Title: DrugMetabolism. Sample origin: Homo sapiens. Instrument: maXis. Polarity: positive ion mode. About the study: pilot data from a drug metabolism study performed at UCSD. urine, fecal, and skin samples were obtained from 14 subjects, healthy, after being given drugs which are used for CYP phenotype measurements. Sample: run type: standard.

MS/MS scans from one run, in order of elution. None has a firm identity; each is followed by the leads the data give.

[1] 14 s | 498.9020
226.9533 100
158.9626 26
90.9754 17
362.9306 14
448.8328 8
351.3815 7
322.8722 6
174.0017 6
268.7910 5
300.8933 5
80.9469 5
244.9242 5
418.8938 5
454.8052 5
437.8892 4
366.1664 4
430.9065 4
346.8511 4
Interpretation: Likely inorganic or metal-containing ion. (p = 0.80)

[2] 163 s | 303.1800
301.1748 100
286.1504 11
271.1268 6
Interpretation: Best ion formula, uncertain: C15H27O6+. A better scan would help confirm this. Much of the strong signal is not assigned to this ion.

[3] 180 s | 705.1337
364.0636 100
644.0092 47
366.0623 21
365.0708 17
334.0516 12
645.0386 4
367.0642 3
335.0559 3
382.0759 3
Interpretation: Likely alpha-Hydroxymidazolam, OCc1ncc2n1-c1ccc(Cl)cc1C(c1ccccc1F)=NC2 (C18H13ClFN3O, [2M+Na]+). Likely class: Benzodiazepines. Another ion of the same compound would help confirm this. (p = 0.85)

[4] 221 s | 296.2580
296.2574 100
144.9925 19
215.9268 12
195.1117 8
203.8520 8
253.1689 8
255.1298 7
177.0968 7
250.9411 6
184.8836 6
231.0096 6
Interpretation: Best ion formula, uncertain: C16H35NNaO2+. Another ion of the same compound would help confirm this.

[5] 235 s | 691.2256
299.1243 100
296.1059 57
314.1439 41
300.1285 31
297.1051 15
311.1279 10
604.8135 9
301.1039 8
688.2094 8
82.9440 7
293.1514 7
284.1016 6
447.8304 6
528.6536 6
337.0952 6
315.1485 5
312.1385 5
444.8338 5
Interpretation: Tentative formulas, best first: C37H36N2NaO10+ (score 0.10, explains 72%).

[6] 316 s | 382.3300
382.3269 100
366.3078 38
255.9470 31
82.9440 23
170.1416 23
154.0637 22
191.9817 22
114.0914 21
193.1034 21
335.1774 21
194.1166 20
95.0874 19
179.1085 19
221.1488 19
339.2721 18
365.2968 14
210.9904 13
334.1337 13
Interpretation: Best ion formula, uncertain: C23H44NO3+. A better scan would help confirm this.

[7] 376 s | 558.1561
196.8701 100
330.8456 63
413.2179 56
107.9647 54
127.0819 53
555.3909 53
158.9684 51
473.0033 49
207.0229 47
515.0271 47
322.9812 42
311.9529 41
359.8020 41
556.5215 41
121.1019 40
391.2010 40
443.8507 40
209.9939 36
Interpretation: Low-mass fragments fit 121.1019 C9H13+.

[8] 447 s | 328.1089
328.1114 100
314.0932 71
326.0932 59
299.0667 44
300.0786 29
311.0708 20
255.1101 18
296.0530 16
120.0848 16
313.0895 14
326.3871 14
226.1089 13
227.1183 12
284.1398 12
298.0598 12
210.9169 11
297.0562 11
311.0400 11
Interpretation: Mass differences fit C2H4 to 300.0786. Tentative formulas, best first: C17H15FN3O3+ (score 0.23, explains 70%).
